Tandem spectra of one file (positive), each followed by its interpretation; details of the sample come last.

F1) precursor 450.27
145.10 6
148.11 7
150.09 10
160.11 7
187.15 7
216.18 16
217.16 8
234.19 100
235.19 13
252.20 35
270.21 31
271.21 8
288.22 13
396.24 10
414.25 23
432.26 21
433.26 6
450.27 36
C21H40NO9+; most likely C21H39NO9 as [M+H]+. No structure assigned. (p = 0.76). Observed at 109 s.

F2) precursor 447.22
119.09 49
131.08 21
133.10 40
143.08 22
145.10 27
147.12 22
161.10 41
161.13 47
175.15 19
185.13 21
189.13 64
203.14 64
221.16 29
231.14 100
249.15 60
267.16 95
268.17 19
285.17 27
[M+H]+ of C21H34O10; probably CC(=O)C1CC(C(C)(C)OC2OC(CO)C(O)C(O)C2O)CCC2(CO)OC(=O)CC12 or a near isomer. (p = 0.88). Observed at 117 s.
Possible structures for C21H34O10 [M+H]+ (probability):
- CC(=O)C1CC(C(C)(C)OC2OC(CO)C(O)C(O)C2O)CCC2(CO)OC(=O)CC12, p=0.88
- none of these, p=0.12

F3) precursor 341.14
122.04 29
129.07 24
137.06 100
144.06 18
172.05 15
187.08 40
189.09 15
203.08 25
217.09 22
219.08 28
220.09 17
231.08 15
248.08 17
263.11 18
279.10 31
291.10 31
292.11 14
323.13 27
[M+H-H2O]+ of C20H22O6; best candidate, uncertain: pinoresinol, COc1cc(C2OCC3C(c4ccc(O)c(OC)c4)OCC23)ccc1O. (p = 0.68). Observed at 125 s.
Possible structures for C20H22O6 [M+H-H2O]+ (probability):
- pinoresinol, COc1cc(C2OCC3C(c4ccc(O)c(OC)c4)OCC23)ccc1O, p=0.68
- COc1cc(C2c3cc(O)c(OC)cc3CC3C(O)OCC23)ccc1O, p=0.08
- COc1cc(C2c3cc(O)c(OC)cc3C(O)C3COCC23)ccc1O, p=0.07
- none of these, p=0.17

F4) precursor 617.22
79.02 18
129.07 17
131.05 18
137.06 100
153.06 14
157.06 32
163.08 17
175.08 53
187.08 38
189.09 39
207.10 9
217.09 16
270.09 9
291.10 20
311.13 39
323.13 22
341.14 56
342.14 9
Tentative composition C31H37O13+. (p = 0.76). Observed at 126 s.

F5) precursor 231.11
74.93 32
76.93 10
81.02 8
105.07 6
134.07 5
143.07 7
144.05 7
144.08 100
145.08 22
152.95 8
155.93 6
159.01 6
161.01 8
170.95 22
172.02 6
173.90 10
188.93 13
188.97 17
Tentative composition C13H15N2O2+. Observed at 136 s.

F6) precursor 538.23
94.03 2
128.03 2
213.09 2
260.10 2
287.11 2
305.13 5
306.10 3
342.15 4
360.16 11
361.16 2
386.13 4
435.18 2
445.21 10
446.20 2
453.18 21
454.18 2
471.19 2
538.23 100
[M+Na]+ of C25H33N5O7; a weak lead is Asterinin D, CCC(NC(=O)CC(NC(=O)C(CO)NC(=O)C(CC)NC(=O)c1ccc[nH]1)c1ccccc1)C(=O)O or something close to it. Class: Peptidomimetics. (p = 0.64). Observed at 159 s.
Possible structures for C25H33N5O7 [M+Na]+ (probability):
- Asterinin D, CCC(NC(=O)CC(NC(=O)C(CO)NC(=O)C(CC)NC(=O)c1ccc[nH]1)c1ccccc1)C(=O)O, p=0.64
- CCC(NC(=O)C(Cc1ccccc1)NC(=O)C(CO)NC(=O)C(CC)NC(=O)c1ccc[nH]1)C(=O)O, p=0.09
- none of these, p=0.27

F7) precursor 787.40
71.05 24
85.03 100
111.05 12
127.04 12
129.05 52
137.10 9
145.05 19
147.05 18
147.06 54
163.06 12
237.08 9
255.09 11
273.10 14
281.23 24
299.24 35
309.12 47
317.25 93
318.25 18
[M+H]+ of C39H62O16; a weak lead is CC(=O)C1=CCC2C3CCC4CC(OC5OC(CO)C(OC6OC(C)C(O)C(O)C6O)C(O)C5OC5OC(CO)C(O)C(O)C5O)CCC4(C)C3CCC12C or something close to it. (p = 0.69). Observed at 172 s.
Possible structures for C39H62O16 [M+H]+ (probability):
- CC(=O)C1=CCC2C3CCC4CC(OC5OC(CO)C(OC6OC(C)C(O)C(O)C6O)C(O)C5OC5OC(CO)C(O)C(O)C5O)CCC4(C)C3CCC12C, p=0.69
- CC(=O)C1=CCC2C3CCC4CC(OC5OC(CO)C(O)C(OC6OC(CO)C(O)C(O)C6O)C5OC5OC(C)C(O)C(O)C5O)CCC4(C)C3CCC12C (in silico), p=0.03
- none of these, p=0.28

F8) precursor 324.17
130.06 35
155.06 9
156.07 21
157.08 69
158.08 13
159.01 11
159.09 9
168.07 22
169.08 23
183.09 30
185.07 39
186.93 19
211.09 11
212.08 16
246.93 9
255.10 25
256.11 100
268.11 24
Likely neoechinulin A, C=CC(C)(C)c1[nH]c2ccccc2c1C=C1NC(=O)C(C)NC1=O (C19H21N3O2, [M+H]+). Class: Carboxylic acids and derivatives. (p = 0.77). Observed at 179 s.
Possible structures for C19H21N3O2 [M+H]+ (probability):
- neoechinulin A, C=CC(C)(C)c1[nH]c2ccccc2c1C=C1NC(=O)C(C)NC1=O, p=0.77
- none of these, p=0.23

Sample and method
Mass spectrometer: Maxis II HD Bruker q-TOF
Sample: run type: standard
Data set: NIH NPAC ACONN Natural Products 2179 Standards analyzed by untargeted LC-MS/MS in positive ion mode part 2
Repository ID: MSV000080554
